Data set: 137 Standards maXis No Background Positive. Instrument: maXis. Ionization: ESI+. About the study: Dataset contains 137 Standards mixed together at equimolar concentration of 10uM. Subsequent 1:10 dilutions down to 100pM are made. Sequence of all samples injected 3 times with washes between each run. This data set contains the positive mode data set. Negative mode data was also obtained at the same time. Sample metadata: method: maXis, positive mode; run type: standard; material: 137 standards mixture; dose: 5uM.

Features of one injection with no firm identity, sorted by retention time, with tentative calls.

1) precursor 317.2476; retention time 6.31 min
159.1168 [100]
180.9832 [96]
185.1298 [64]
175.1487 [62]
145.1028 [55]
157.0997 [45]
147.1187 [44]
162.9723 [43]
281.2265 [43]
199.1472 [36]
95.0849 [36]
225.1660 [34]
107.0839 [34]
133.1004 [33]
The ion is C21H33O2+. Some main peaks are unassigned, so the spectrum may be mixed.

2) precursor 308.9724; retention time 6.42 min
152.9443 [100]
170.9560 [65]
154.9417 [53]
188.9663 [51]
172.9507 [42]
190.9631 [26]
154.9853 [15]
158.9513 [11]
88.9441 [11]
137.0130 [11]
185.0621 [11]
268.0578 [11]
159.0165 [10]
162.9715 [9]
Reads as inorganic or metal-containing ion.

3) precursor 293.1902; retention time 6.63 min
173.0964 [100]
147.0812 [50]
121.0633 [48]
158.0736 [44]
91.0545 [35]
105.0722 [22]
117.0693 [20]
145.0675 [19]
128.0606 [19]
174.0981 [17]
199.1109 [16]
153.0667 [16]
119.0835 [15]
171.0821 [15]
Best ion formula, uncertain: C21H25O+.

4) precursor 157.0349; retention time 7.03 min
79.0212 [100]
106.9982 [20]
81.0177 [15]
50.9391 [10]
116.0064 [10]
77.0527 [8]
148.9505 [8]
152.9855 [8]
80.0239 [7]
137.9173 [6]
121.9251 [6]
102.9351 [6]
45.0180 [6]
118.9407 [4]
The ion is C4H13O2S2+. A better scan would help confirm this.
Peak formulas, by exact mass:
79.0212: C2H7OS+ (C2H6OS lost)
106.9982: C3H7S2+ (CH6O2 lost)

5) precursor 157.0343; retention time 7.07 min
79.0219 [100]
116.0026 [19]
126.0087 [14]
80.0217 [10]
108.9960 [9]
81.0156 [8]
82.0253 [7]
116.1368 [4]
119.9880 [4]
Best ion formula, uncertain: C4H13O2S2+. A better scan would help confirm this.
Peak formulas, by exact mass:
79.0219: C2H7OS+ (C2H6OS lost)

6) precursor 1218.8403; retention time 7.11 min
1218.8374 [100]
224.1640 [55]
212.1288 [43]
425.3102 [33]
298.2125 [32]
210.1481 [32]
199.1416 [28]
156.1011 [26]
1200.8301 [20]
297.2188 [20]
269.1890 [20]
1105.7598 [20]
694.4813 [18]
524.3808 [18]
Ion C62H112N11O13+, likely [M+H]+ of C62H111N11O13; structure open.
Structure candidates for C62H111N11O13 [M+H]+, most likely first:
Cyclosporin C, CC=CCC(C)C(O)C1C(=O)NC(C(C)O)C(=O)N(C)CC(=O)N(C)C(CC(C)C)C(=O)NC(C(C)C)C(=O)N(C)C(CC(C)C)C(=O)NC(C)C(=O)NC(C)C(=O)N(C)C(CC(C)C)C(=O)N(C)C(CC(C)C)C(=O)N(C)C(C(C)C)C(=O)N1C, p=0.30
[8'-Hydroxy-MeBmt]1-CsA, CCC1NC(=O)C(C(O)C(C)CC=CCO)N(C)C(=O)C(C(C)C)N(C)C(=O)C(CC(C)C)N(C)C(=O)C(CC(C)C)N(C)C(=O)C(C)NC(=O)C(C)NC(=O)C(CC(C)C)N(C)C(=O)C(C(C)C)NC(=O)C(CC(C)C)N(C)C(=O)CN(C)C1=O, p=0.22
CC=CCC(C)C(O)C1C(=O)NC(CCO)C(=O)N(C)CC(=O)N(C)C(CC(C)C)C(=O)NC(C(C)C)C(=O)N(C)C(CC(C)C)C(=O)NC(C)C(=O)NC(C)C(=O)N(C)C(CC(C)C)C(=O)N(C)C(CC(C)C)C(=O)N(C)C(C(C)C)C(=O)N1C, p=0.08
CCC1NC(=O)C(C2OC(C)(O)CCC2C)N(C)C(=O)C(C(C)C)N(C)C(=O)C(CC(C)C)N(C)C(=O)C(CC(C)C)N(C)C(=O)C(C)NC(=O)C(C)NC(=O)C(CC(C)C)N(C)C(=O)C(C(C)C)NC(=O)C(CC(C)C)N(C)C(=O)CN(C)C1=O, p=0.07
CC=CCC(C)C(O)C1C(=O)NC(CC)C(=O)N(C)CC(=O)N(C)C(CC(C)(C)O)C(=O)NC(C(C)C)C(=O)N(C)C(CC(C)C)C(=O)NC(C)C(=O)NC(C)C(=O)N(C)C(CC(C)C)C(=O)N(C)C(CC(C)C)C(=O)N(C)C(C(C)C)C(=O)N1C, p=0.04
other, p=0.29
Peak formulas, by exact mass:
156.1011: C8H14NO2+
210.1481: C12H20NO2+
212.1288: C11H18NO3+
224.1640: C13H22NO2+
269.1890: C19H25O+
297.2188: C19H27N3+•
298.2125: C15H28N3O3+
1200.8301: C62H110N11O12+ (H2O lost)
1218.8374: C62H112N11O13+ (precursor)

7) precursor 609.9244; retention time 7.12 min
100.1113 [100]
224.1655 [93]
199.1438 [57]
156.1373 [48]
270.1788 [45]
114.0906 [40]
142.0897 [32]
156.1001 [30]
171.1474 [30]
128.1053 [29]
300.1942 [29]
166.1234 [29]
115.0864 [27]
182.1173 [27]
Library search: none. No formula scored well. Small ions: 115.0864 C5H11N2O+, 100.1113 C6H14N+.

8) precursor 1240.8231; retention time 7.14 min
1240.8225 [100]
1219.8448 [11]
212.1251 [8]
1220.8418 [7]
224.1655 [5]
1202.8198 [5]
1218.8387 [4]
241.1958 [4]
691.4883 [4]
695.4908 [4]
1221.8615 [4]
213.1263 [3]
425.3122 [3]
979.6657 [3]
Ion C62H111N11NaO13+, likely [M+Na]+ of C62H111N11O13; structure open.

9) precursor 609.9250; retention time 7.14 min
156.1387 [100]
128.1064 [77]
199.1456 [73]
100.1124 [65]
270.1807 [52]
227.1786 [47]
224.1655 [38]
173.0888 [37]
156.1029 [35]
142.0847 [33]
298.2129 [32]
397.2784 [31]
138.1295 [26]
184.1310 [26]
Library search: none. No formula scored well. Small ions: 156.1387 C9H18NO+, 100.1124 C6H14N+.

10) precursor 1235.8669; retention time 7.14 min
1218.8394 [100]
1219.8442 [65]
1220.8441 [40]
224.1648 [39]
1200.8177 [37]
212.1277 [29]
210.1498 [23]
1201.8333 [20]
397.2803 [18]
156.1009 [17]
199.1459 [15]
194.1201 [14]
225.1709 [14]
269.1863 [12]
Ion C62H115N12O13+, likely [M+NH4]+ of C62H111N11O13; structure open.
Structure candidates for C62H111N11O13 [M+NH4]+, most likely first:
Cyclosporin C, CC=CCC(C)C(O)C1C(=O)NC(C(C)O)C(=O)N(C)CC(=O)N(C)C(CC(C)C)C(=O)NC(C(C)C)C(=O)N(C)C(CC(C)C)C(=O)NC(C)C(=O)NC(C)C(=O)N(C)C(CC(C)C)C(=O)N(C)C(CC(C)C)C(=O)N(C)C(C(C)C)C(=O)N1C, p=0.30
[8'-Hydroxy-MeBmt]1-CsA, CCC1NC(=O)C(C(O)C(C)CC=CCO)N(C)C(=O)C(C(C)C)N(C)C(=O)C(CC(C)C)N(C)C(=O)C(CC(C)C)N(C)C(=O)C(C)NC(=O)C(C)NC(=O)C(CC(C)C)N(C)C(=O)C(C(C)C)NC(=O)C(CC(C)C)N(C)C(=O)CN(C)C1=O, p=0.17
CC=CCC(C)C(O)C1C(=O)NC(CC)C(=O)N(C)CC(=O)N(C)C(CC(C)C)C(=O)NC(C(C)C)C(=O)N(C)C(CC(C)C)C(=O)NC(C)C(=O)NC(C)C(=O)N(C)C(CC(C)C)C(=O)N(C)C(CC(C)C)C(=O)N(C)C(O)(C(C)C)C(=O)N1C, p=0.05
CC=CCC(C)C(O)C1C(=O)NC(CC)C(=O)N(C)CC(=O)N(C)C(CC(C)C)C(=O)NC(C(C)C)C(=O)N(C)C(CC(C)C)C(=O)NC(C)C(=O)NC(C)C(=O)N(C)C(CC(C)C)C(=O)N(C)C(CC(C)(C)O)C(=O)N(C)C(C(C)C)C(=O)N1C, p=0.03
CC=CCC(C)C(O)C1C(=O)NC(CC)C(=O)N(C)C(CO)C(=O)N(C)C(C(C)C)C(=O)NC(C(C)C)C(=O)N(C)C(CC(C)C)C(=O)NC(C)C(=O)NC(C)C(=O)N(C)C(CC(C)C)C(=O)N(C)C(CC(C)C)C(=O)N(C)C(C(C)C)C(=O)N1C, p=0.03
other, p=0.42
Peak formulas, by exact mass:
156.1009: C8H14NO2+
212.1277: C11H18NO3+
224.1648: C13H22NO2+
269.1863: C14H25N2O3+
1201.8333: C62H111N11O12+•
1218.8394: C62H112N11O13+ (NH3 lost)
1219.8442: C62H113N11O13+•
1220.8441: C61H112N12O13+•

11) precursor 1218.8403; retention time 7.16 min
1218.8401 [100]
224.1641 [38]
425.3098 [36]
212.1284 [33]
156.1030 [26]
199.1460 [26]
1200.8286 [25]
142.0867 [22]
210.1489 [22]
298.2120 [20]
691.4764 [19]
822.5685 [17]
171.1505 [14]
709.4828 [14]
Ion C62H112N11O13+, likely [M+H]+ of C62H111N11O13; structure open.
Structure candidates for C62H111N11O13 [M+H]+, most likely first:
Cyclosporin C, CC=CCC(C)C(O)C1C(=O)NC(C(C)O)C(=O)N(C)CC(=O)N(C)C(CC(C)C)C(=O)NC(C(C)C)C(=O)N(C)C(CC(C)C)C(=O)NC(C)C(=O)NC(C)C(=O)N(C)C(CC(C)C)C(=O)N(C)C(CC(C)C)C(=O)N(C)C(C(C)C)C(=O)N1C, p=0.30
[8'-Hydroxy-MeBmt]1-CsA, CCC1NC(=O)C(C(O)C(C)CC=CCO)N(C)C(=O)C(C(C)C)N(C)C(=O)C(CC(C)C)N(C)C(=O)C(CC(C)C)N(C)C(=O)C(C)NC(=O)C(C)NC(=O)C(CC(C)C)N(C)C(=O)C(C(C)C)NC(=O)C(CC(C)C)N(C)C(=O)CN(C)C1=O, p=0.22
CC=CCC(C)C(O)C1C(=O)NC(CCO)C(=O)N(C)CC(=O)N(C)C(CC(C)C)C(=O)NC(C(C)C)C(=O)N(C)C(CC(C)C)C(=O)NC(C)C(=O)NC(C)C(=O)N(C)C(CC(C)C)C(=O)N(C)C(CC(C)C)C(=O)N(C)C(C(C)C)C(=O)N1C, p=0.08
CCC1NC(=O)C(C2OC(C)(O)CCC2C)N(C)C(=O)C(C(C)C)N(C)C(=O)C(CC(C)C)N(C)C(=O)C(CC(C)C)N(C)C(=O)C(C)NC(=O)C(C)NC(=O)C(CC(C)C)N(C)C(=O)C(C(C)C)NC(=O)C(CC(C)C)N(C)C(=O)CN(C)C1=O, p=0.07
CC=CCC(C)C(O)C1C(=O)NC(CC)C(=O)N(C)CC(=O)N(C)C(CC(C)(C)O)C(=O)NC(C(C)C)C(=O)N(C)C(CC(C)C)C(=O)NC(C)C(=O)NC(C)C(=O)N(C)C(CC(C)C)C(=O)N(C)C(CC(C)C)C(=O)N(C)C(C(C)C)C(=O)N1C, p=0.04
other, p=0.29
Peak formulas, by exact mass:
142.0867: C7H12NO2+
210.1489: C12H20NO2+
212.1284: C11H18NO3+
224.1641: C13H22NO2+
298.2120: C15H28N3O3+
1200.8286: C62H110N11O12+ (H2O lost)
1218.8401: C62H112N11O13+ (precursor)

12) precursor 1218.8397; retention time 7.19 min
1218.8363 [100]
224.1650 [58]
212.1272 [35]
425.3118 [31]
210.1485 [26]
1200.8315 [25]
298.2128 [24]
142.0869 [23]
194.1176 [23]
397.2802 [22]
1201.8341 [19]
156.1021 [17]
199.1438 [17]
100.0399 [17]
Ion C62H112N11O13+, likely [M+H]+ of C62H111N11O13; structure open.
Structure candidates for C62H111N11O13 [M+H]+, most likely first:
Cyclosporin C, CC=CCC(C)C(O)C1C(=O)NC(C(C)O)C(=O)N(C)CC(=O)N(C)C(CC(C)C)C(=O)NC(C(C)C)C(=O)N(C)C(CC(C)C)C(=O)NC(C)C(=O)NC(C)C(=O)N(C)C(CC(C)C)C(=O)N(C)C(CC(C)C)C(=O)N(C)C(C(C)C)C(=O)N1C, p=0.30
[8'-Hydroxy-MeBmt]1-CsA, CCC1NC(=O)C(C(O)C(C)CC=CCO)N(C)C(=O)C(C(C)C)N(C)C(=O)C(CC(C)C)N(C)C(=O)C(CC(C)C)N(C)C(=O)C(C)NC(=O)C(C)NC(=O)C(CC(C)C)N(C)C(=O)C(C(C)C)NC(=O)C(CC(C)C)N(C)C(=O)CN(C)C1=O, p=0.22
CC=CCC(C)C(O)C1C(=O)NC(CCO)C(=O)N(C)CC(=O)N(C)C(CC(C)C)C(=O)NC(C(C)C)C(=O)N(C)C(CC(C)C)C(=O)NC(C)C(=O)NC(C)C(=O)N(C)C(CC(C)C)C(=O)N(C)C(CC(C)C)C(=O)N(C)C(C(C)C)C(=O)N1C, p=0.08
CCC1NC(=O)C(C2OC(C)(O)CCC2C)N(C)C(=O)C(C(C)C)N(C)C(=O)C(CC(C)C)N(C)C(=O)C(CC(C)C)N(C)C(=O)C(C)NC(=O)C(C)NC(=O)C(CC(C)C)N(C)C(=O)C(C(C)C)NC(=O)C(CC(C)C)N(C)C(=O)CN(C)C1=O, p=0.07
CC=CCC(C)C(O)C1C(=O)NC(CC)C(=O)N(C)CC(=O)N(C)C(CC(C)(C)O)C(=O)NC(C(C)C)C(=O)N(C)C(CC(C)C)C(=O)NC(C)C(=O)NC(C)C(=O)N(C)C(CC(C)C)C(=O)N(C)C(CC(C)C)C(=O)N(C)C(C(C)C)C(=O)N1C, p=0.04
other, p=0.29
Peak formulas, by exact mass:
100.0399: C4H6NO2+
156.1021: C8H14NO2+
194.1176: C11H16NO2+
199.1438: C10H19N2O2+
210.1485: C12H20NO2+
212.1272: C11H18NO3+
224.1650: C13H22NO2+
298.2128: C15H28N3O3+
1200.8315: C62H110N11O12+ (H2O lost)
1201.8341: C62H111N11O12+•
1218.8363: C62H112N11O13+ (precursor)

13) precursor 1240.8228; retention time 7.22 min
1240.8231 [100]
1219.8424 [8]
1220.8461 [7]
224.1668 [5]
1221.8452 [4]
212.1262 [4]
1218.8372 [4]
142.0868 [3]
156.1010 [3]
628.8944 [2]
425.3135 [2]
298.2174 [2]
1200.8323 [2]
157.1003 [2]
Best ion formula, uncertain: C62H111N11NaO13+.

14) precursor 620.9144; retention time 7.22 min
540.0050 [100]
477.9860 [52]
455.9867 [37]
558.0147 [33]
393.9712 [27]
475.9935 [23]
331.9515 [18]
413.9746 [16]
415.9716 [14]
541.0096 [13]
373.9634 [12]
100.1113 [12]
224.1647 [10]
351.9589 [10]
Reads as inorganic or metal-containing ion.

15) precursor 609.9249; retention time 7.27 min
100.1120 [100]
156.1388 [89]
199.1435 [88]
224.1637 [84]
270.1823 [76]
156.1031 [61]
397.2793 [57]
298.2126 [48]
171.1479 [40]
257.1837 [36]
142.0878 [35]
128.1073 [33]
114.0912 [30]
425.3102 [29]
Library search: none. No formula scored well. Small ions: 156.1388 C9H18NO+, 128.1073 C7H14NO+, 114.0912 C6H12NO+, 100.1120 C6H14N+.

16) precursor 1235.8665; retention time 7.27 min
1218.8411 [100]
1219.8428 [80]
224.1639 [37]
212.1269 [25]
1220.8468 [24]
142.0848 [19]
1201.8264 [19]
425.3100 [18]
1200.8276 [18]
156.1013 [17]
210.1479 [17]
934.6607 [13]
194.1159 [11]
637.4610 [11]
Ion C62H115N12O13+, likely [M+NH4]+ of C62H111N11O13; structure open.
Structure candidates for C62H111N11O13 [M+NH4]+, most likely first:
Cyclosporin C, CC=CCC(C)C(O)C1C(=O)NC(C(C)O)C(=O)N(C)CC(=O)N(C)C(CC(C)C)C(=O)NC(C(C)C)C(=O)N(C)C(CC(C)C)C(=O)NC(C)C(=O)NC(C)C(=O)N(C)C(CC(C)C)C(=O)N(C)C(CC(C)C)C(=O)N(C)C(C(C)C)C(=O)N1C, p=0.30
[8'-Hydroxy-MeBmt]1-CsA, CCC1NC(=O)C(C(O)C(C)CC=CCO)N(C)C(=O)C(C(C)C)N(C)C(=O)C(CC(C)C)N(C)C(=O)C(CC(C)C)N(C)C(=O)C(C)NC(=O)C(C)NC(=O)C(CC(C)C)N(C)C(=O)C(C(C)C)NC(=O)C(CC(C)C)N(C)C(=O)CN(C)C1=O, p=0.17
CC=CCC(C)C(O)C1C(=O)NC(CC)C(=O)N(C)CC(=O)N(C)C(CC(C)C)C(=O)NC(C(C)C)C(=O)N(C)C(CC(C)C)C(=O)NC(C)C(=O)NC(C)C(=O)N(C)C(CC(C)C)C(=O)N(C)C(CC(C)C)C(=O)N(C)C(O)(C(C)C)C(=O)N1C, p=0.05
CC=CCC(C)C(O)C1C(=O)NC(CC)C(=O)N(C)CC(=O)N(C)C(CC(C)C)C(=O)NC(C(C)C)C(=O)N(C)C(CC(C)C)C(=O)NC(C)C(=O)NC(C)C(=O)N(C)C(CC(C)C)C(=O)N(C)C(CC(C)(C)O)C(=O)N(C)C(C(C)C)C(=O)N1C, p=0.03
CC=CCC(C)C(O)C1C(=O)NC(CC)C(=O)N(C)C(CO)C(=O)N(C)C(C(C)C)C(=O)NC(C(C)C)C(=O)N(C)C(CC(C)C)C(=O)NC(C)C(=O)NC(C)C(=O)N(C)C(CC(C)C)C(=O)N(C)C(CC(C)C)C(=O)N(C)C(C(C)C)C(=O)N1C, p=0.03
other, p=0.42
Peak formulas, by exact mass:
156.1013: C8H14NO2+
194.1159: C9H14N4O+•
210.1479: C12H20NO2+
212.1269: C11H18NO3+
224.1639: C13H22NO2+
1200.8276: C62H110N11O12+ (H2O + NH3 lost)
1201.8264: C61H109N12O12+ (CH6O lost)
1218.8411: C62H112N11O13+ (NH3 lost)
1219.8428: C61H111N12O13+ (CH4 lost)

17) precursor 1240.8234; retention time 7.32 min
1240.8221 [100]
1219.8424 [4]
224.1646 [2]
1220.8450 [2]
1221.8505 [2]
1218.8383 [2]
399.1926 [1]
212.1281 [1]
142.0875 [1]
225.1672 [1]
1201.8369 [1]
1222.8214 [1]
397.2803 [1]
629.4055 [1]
Best ion formula, uncertain: C62H111N11NaO13+.
Structure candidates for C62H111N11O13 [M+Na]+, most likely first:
Cyclosporin C, CC=CCC(C)C(O)C1C(=O)NC(C(C)O)C(=O)N(C)CC(=O)N(C)C(CC(C)C)C(=O)NC(C(C)C)C(=O)N(C)C(CC(C)C)C(=O)NC(C)C(=O)NC(C)C(=O)N(C)C(CC(C)C)C(=O)N(C)C(CC(C)C)C(=O)N(C)C(C(C)C)C(=O)N1C, p=0.24
[8'-Hydroxy-MeBmt]1-CsA, CCC1NC(=O)C(C(O)C(C)CC=CCO)N(C)C(=O)C(C(C)C)N(C)C(=O)C(CC(C)C)N(C)C(=O)C(CC(C)C)N(C)C(=O)C(C)NC(=O)C(C)NC(=O)C(CC(C)C)N(C)C(=O)C(C(C)C)NC(=O)C(CC(C)C)N(C)C(=O)CN(C)C1=O, p=0.12
cyclosporin A metabolite M18, CCC1NC(=O)C(C2OC(CCO)CC2C)N(C)C(=O)C(C(C)C)N(C)C(=O)C(CC(C)C)N(C)C(=O)C(CC(C)C)N(C)C(=O)C(C)NC(=O)C(C)NC(=O)C(CC(C)C)N(C)C(=O)C(C(C)C)NC(=O)C(CC(C)C)N(C)C(=O)CN(C)C1=O, p=0.05
other, p=0.59
Peak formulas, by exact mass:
212.1281: C11H18NO3+
224.1646: C13H22NO2+
1240.8221: C62H111N11NaO13+ (precursor)

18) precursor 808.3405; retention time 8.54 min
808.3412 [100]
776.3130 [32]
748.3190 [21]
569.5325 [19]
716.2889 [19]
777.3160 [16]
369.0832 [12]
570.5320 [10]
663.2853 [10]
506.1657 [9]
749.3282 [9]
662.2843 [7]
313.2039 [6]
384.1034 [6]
[M+Na]+ of C43H51N3O11; best candidate, uncertain: Rifaximin, COC1C=COC2(C)Oc3c(C)c(O)c4c(O)c(c5c(nc6cc(C)ccn65)c4c3C2=O)NC(=O)C(C)=CC=CC(C)C(O)C(C)C(O)C(C)C(OC(C)=O)C1C.
Structure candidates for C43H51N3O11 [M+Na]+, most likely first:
Rifaximin, COC1C=COC2(C)Oc3c(C)c(O)c4c(O)c(c5c(nc6cc(C)ccn65)c4c3C2=O)NC(=O)C(C)=CC=CC(C)C(O)C(C)C(O)C(C)C(OC(C)=O)C1C, p=0.66
COC1C=COC2(C)Oc3c(C)c(O)c4c(c3C2=O)C(N)=C(Nc2ccccc2)C(=NC(=O)C(C)=CC=CC(C)C(O)C(C)C(O)C(C)C(OC(C)=O)C1C)C4=O, p=0.10
COC1C=COC2(C)Oc3c(C)c(O)c4c(O)c(c5c(nc6c(C)cccn65)c4c3C2=O)NC(=O)C(C)=CC=CC(C)C(O)C(C)C(O)C(C)C(OC(C)=O)C1C, p=0.05
COC(=O)C1C(C)C(OC)C=COC2(C)Oc3c(C)c(O)c4c(O)c(c5c(nc6cc(C)ccn65)c4c3C2=O)NC(=O)C(C)=CC=CC(C)C(O)C(C)C(O)C1C, p=0.05
COC1C=COC2(C)Oc3c(C)c(O)c4c(O)c(c5c(nc6ccc(C)cn65)c4c3C2=O)NC(=O)C(C)=CC=CC(C)C(O)C(C)C(O)C(C)C(OC(C)=O)C1C, p=0.05
other, p=0.09
Peak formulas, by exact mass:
313.2039: C20H27NO2+•
369.0832: C20H14N2NaO4+
663.2853: C34H44N2NaO10+ (C9H7NO lost)
748.3190: C41H47N3NaO9+ (C2H4O2 lost)
776.3130: C42H47N3NaO10+ (CH4O lost)
808.3412: C43H51N3NaO11+ (precursor)

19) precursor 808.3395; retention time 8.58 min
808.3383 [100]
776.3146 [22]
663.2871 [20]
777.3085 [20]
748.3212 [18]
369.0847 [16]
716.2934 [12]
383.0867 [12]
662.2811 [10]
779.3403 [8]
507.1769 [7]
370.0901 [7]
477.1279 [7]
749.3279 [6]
[M+Na]+ of C43H51N3O11; best candidate, uncertain: Rifaximin, COC1C=COC2(C)Oc3c(C)c(O)c4c(O)c(c5c(nc6cc(C)ccn65)c4c3C2=O)NC(=O)C(C)=CC=CC(C)C(O)C(C)C(O)C(C)C(OC(C)=O)C1C.
Structure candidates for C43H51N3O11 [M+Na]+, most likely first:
Rifaximin, COC1C=COC2(C)Oc3c(C)c(O)c4c(O)c(c5c(nc6cc(C)ccn65)c4c3C2=O)NC(=O)C(C)=CC=CC(C)C(O)C(C)C(O)C(C)C(OC(C)=O)C1C, p=0.66
COC1C=COC2(C)Oc3c(C)c(O)c4c(c3C2=O)C(N)=C(Nc2ccccc2)C(=NC(=O)C(C)=CC=CC(C)C(O)C(C)C(O)C(C)C(OC(C)=O)C1C)C4=O, p=0.09
COC1C=COC2(C)Oc3c(C)c(O)c4c(O)c(c5c(nc6c(C)cccn65)c4c3C2=O)NC(=O)C(C)=CC=CC(C)C(O)C(C)C(O)C(C)C(OC(C)=O)C1C, p=0.05
COC1C=COC2(C)Oc3c(C)c(O)c4c(O)c(c5c(nc6ccc(C)cn65)c4c3C2=O)NC(=O)C(C)=CC=CC(C)C(O)C(C)C(O)C(C)C(OC(C)=O)C1C, p=0.04
COC(=O)C1C(C)C(OC)C=COC2(C)Oc3c(C)c(O)c4c(O)c(c5c(nc6cc(C)ccn65)c4c3C2=O)NC(=O)C(C)=CC=CC(C)C(O)C(C)C(O)C1C, p=0.04
other, p=0.12
Peak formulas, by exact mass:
662.2811: C37H41N3NaO7+ (C6H10O4 lost)
776.3146: C42H47N3NaO10+ (CH4O lost)
779.3403: C42H50N3NaO10+•
808.3383: C43H51N3NaO11+ (precursor)

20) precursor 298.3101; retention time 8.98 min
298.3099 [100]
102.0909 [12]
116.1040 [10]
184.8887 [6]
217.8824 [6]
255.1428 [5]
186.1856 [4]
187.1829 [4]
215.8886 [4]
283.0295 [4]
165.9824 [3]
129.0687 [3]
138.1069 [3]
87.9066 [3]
The ion is C19H40NO+.

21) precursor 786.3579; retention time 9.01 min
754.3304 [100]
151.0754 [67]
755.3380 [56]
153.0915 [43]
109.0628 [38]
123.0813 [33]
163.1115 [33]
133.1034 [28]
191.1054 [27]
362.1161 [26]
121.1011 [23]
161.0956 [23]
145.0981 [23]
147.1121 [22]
Likely Rifaximin, COC1C=COC2(C)Oc3c(C)c(O)c4c(O)c(c5c(nc6cc(C)ccn65)c4c3C2=O)NC(=O)C(C)=CC=CC(C)C(O)C(C)C(O)C(C)C(OC(C)=O)C1C (C43H51N3O11, [M+H]+).
Structure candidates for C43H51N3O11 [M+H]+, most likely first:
Rifaximin, COC1C=COC2(C)Oc3c(C)c(O)c4c(O)c(c5c(nc6cc(C)ccn65)c4c3C2=O)NC(=O)C(C)=CC=CC(C)C(O)C(C)C(O)C(C)C(OC(C)=O)C1C, p=0.70
COC1C=COC2(C)Oc3c(C)c(O)c4c(c3C2=O)C(N)=C(Nc2ccccc2)C(=NC(=O)C(C)=CC=CC(C)C(O)C(C)C(O)C(C)C(OC(C)=O)C1C)C4=O, p=0.09
COC(=O)C1C(C)C(OC)C=COC2(C)Oc3c(C)c(O)c4c(O)c(c5c(nc6cc(C)ccn65)c4c3C2=O)NC(=O)C(C)=CC=CC(C)C(O)C(C)C(O)C1C, p=0.05
CCc1ccn2c(c1)nc1c3c4c5cc(O)c3c(O)c(c12)NC(=O)C(C)=CC=CC(C)C(O)C(C)C(O)C(C)C(OC(C)=O)C(C)C(OC)C=COC(C)(O5)C4=O, p=0.04
other, p=0.12
Peak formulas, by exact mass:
109.0628: C5H7N3+•
121.1011: C9H13+
147.1121: C6H15N2O2+
151.0754: C9H11O2+
153.0915: C9H13O2+
161.0956: C11H13O+
163.1115: C11H15O+
191.1054: C12H15O2+
362.1161: C25H16NO2+
754.3304: C42H48N3O10+ (CH4O lost)
755.3380: C42H49N3O10+•

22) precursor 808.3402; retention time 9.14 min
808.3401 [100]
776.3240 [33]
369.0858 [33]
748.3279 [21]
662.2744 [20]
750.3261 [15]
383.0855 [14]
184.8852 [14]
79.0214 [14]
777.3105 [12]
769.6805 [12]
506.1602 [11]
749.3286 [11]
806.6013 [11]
The ion is C43H51N3NaO11+.
Peak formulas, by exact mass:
748.3279: C42H49N2NaO9+•
750.3261: C42H49NNaO10+ (CH2N2O lost)
808.3401: C43H51N3NaO11+ (precursor)

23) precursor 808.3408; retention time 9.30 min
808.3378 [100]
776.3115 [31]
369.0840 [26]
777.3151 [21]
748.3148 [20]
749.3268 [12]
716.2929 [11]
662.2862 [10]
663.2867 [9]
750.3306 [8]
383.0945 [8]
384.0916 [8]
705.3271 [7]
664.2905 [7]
[M+Na]+ of C43H51N3O11; best candidate, uncertain: Rifaximin, COC1C=COC2(C)Oc3c(C)c(O)c4c(O)c(c5c(nc6cc(C)ccn65)c4c3C2=O)NC(=O)C(C)=CC=CC(C)C(O)C(C)C(O)C(C)C(OC(C)=O)C1C.
Structure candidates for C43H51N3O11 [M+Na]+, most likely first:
Rifaximin, COC1C=COC2(C)Oc3c(C)c(O)c4c(O)c(c5c(nc6cc(C)ccn65)c4c3C2=O)NC(=O)C(C)=CC=CC(C)C(O)C(C)C(O)C(C)C(OC(C)=O)C1C, p=0.67
COC1C=COC2(C)Oc3c(C)c(O)c4c(c3C2=O)C(N)=C(Nc2ccccc2)C(=NC(=O)C(C)=CC=CC(C)C(O)C(C)C(O)C(C)C(OC(C)=O)C1C)C4=O, p=0.13
COC1C=COC2(C)Oc3c(C)c(O)c4c(O)c(c5c(nc6c(C)cccn65)c4c3C2=O)NC(=O)C(C)=CC=CC(C)C(O)C(C)C(O)C(C)C(OC(C)=O)C1C, p=0.06
COC1C=COC2(C)Oc3c(C)c(O)c4c(O)c(c5c(nc6ccc(C)cn65)c4c3C2=O)NC(=O)C(C)=CC=CC(C)C(O)C(C)C(O)C(C)C(OC(C)=O)C1C, p=0.05
COC(=O)C1C(C)C(OC)C=COC2(C)Oc3c(C)c(O)c4c(O)c(c5c(nc6cc(C)ccn65)c4c3C2=O)NC(=O)C(C)=CC=CC(C)C(O)C(C)C(O)C1C, p=0.03
other, p=0.06
Peak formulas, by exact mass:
369.0840: C20H14N2NaO4+
384.0916: C16H18NO10+
664.2905: C40H42NO8+ (C3H9N2NaO3 lost)
705.3271: C40H49O11+ (C3H2N3Na lost)
748.3148: C41H47N3NaO9+ (C2H4O2 lost)
750.3306: C41H49N3NaO9+ (C2H2O2 lost)
776.3115: C42H47N3NaO10+ (CH4O lost)
808.3378: C43H51N3NaO11+ (precursor)

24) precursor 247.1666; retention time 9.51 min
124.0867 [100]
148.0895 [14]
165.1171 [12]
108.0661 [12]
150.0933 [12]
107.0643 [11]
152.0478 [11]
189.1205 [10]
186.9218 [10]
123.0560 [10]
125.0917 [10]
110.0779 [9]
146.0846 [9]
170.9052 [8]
The ion is C12H19N6+. A better scan would help confirm this. Some main peaks are unassigned, so the spectrum may be mixed.

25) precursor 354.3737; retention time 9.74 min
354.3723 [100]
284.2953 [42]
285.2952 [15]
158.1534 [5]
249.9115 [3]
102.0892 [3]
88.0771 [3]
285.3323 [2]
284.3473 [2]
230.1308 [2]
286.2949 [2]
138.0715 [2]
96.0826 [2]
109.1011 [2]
[M+H]+ of C23H47NO; probably amylamine-C18:0, CCCCCCCCCCCCCCCCCC(=O)NCCCCC or a near isomer.
Structure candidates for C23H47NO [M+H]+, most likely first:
amylamine-C18:0, CCCCCCCCCCCCCCCCCC(=O)NCCCCC, p=0.14
N-(3-methylbutyl)octadecanamide, CCCCCCCCCCCCCCCCCC(=O)NCCC(C)C, p=0.12
other, p=0.74
Peak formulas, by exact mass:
109.1011: C8H13+
158.1534: C9H20NO+ (C14H28 lost)
284.2953: C18H38NO+ (C5H10 lost)
354.3723: C23H48NO+ (precursor)

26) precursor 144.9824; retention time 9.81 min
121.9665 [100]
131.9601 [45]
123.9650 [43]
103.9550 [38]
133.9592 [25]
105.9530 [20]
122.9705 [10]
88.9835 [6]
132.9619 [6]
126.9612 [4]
Reads as inorganic or metal-containing ion.

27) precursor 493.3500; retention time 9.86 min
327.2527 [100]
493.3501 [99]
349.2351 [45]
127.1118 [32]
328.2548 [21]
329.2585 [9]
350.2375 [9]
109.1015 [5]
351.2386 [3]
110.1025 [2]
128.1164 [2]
Best ion formula, uncertain: C27H50NaO6+.
Peak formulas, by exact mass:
109.1015: C8H13+
127.1118: C8H15O+
327.2527: C19H35O4+ (C8H15NaO2 lost)
349.2351: C19H34NaO4+ (C8H16O2 lost)
493.3501: C27H50NaO6+ (precursor)

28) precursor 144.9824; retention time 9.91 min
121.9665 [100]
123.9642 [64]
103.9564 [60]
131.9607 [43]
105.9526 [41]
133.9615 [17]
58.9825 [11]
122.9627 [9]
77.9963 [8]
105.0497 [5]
Reads as inorganic or metal-containing ion.

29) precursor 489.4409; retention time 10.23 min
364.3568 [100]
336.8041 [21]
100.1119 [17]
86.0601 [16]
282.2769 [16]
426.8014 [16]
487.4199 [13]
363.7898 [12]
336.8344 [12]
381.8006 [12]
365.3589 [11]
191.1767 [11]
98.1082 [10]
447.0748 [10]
Best ion formula, uncertain: C31H57N2O2+.
Peak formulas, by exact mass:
86.0601: C4H8NO+
100.1119: C6H14N+
282.2769: C18H36NO+
364.3568: C24H46NO+ (C7H11NO lost)

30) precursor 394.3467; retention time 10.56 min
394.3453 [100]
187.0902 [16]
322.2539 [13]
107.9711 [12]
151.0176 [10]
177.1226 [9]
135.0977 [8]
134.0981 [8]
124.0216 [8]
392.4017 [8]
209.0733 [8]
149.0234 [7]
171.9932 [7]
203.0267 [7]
Best ion formula, uncertain: C28H44N+. The call may need more than this one scan.
